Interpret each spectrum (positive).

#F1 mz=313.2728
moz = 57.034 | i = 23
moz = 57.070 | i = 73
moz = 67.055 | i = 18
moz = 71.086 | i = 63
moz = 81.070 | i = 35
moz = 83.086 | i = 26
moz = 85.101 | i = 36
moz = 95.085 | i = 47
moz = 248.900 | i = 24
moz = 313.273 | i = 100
Low-mass fragments fit 95.085 C7H11+, 85.101 C6H13+, 83.086 C6H11+, 81.070 C6H9+, 71.086 C5H11+, 67.055 C5H7+, 57.070 C4H9+, 57.034 C3H5O+. No formula scored well. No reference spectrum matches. It comes off at 6.1 min.

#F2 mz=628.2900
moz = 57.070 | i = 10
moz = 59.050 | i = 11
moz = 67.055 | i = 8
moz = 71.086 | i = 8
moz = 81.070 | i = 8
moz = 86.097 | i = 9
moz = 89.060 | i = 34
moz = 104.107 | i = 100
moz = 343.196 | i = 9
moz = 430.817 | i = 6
Low-mass fragments fit 104.107 C5H14NO+, 89.060 C4H9O2+, 86.097 C5H12N+, 81.070 C6H9+, 71.086 C5H11+, 67.055 C5H7+, 59.050 C3H7O+, 57.070 C4H9+. No formula scored well. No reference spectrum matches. It comes off at 6.1 min.

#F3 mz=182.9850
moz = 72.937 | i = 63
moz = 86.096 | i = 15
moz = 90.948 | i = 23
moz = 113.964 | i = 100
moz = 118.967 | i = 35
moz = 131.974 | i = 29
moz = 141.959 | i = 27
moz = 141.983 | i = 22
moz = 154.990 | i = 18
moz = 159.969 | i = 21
Reads as inorganic or metal-containing ion. Confidence 0.80. It comes off at 6.1 min.

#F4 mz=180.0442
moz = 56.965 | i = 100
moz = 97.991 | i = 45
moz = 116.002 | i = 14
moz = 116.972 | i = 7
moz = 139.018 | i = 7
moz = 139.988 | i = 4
Likely calcium adduct ion: CaC6H10N3O+. Confidence 0.94. It comes off at 6.1 min.

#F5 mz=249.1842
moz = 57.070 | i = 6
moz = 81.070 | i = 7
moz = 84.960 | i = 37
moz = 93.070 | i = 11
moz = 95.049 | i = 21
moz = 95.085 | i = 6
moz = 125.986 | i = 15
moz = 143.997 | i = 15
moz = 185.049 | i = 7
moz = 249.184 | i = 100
Ion formula C16H25O2+; adduct and structure open. A better scan would help confirm this. It comes off at 6.1 min.

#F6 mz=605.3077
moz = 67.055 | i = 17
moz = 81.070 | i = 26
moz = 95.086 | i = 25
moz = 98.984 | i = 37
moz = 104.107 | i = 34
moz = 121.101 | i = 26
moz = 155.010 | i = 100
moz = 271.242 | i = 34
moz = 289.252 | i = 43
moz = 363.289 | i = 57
Tentative composition C29H50O11P+. Confidence 0.71. It comes off at 6.1 min.
Annotated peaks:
  363.289 C23H39O3+
  289.252 C20H33O+
  271.242 C20H31+
  155.010 C3H8O5P+
  121.101 C9H13+
  98.984 H4O4P+
  95.086 C7H11+
  81.070 C6H9+
  67.055 C5H7+

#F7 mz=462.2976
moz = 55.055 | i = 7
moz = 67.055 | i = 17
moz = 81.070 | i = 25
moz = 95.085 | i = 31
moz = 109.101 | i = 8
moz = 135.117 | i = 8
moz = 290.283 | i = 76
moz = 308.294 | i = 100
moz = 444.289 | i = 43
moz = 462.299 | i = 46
Probably LPE O-18:3, C23H44NO6P, as [M+H]+. Confidence 0.83. It comes off at 6.2 min.
Annotated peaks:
  462.299 C23H45NO6P+ precursor
  444.289 C23H43NO5P+ loss of H2O
  308.294 C20H38NO+
  290.283 C20H36N+
  135.117 C10H15+
  109.101 C8H13+
  95.085 C7H11+
  81.070 C6H9+
  67.055 C5H7+
  55.055 C4H7+

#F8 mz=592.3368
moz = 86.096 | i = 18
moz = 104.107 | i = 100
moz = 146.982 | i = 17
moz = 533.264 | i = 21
A weak lead: LPC 22:5, C30H52NO7P, [M+Na]+. Confidence 0.57. It comes off at 6.2 min.
Annotated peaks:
  533.264 C27H43NaO7P+ loss of C3H9N
  146.982 C2H5NaO4P+
  104.107 C5H14NO+
  86.096 C5H12N+

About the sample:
Organism: Mus musculus
Acquired on: Q Exactive
Study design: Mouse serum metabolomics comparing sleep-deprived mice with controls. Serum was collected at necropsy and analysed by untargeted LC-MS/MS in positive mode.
Material: serum
Extract: methanol-water (4:1)
Treatment: sleep deprivation
Method: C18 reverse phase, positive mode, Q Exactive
Strain: C57BL/6N
Study: ONR Primary - plasma
MassIVE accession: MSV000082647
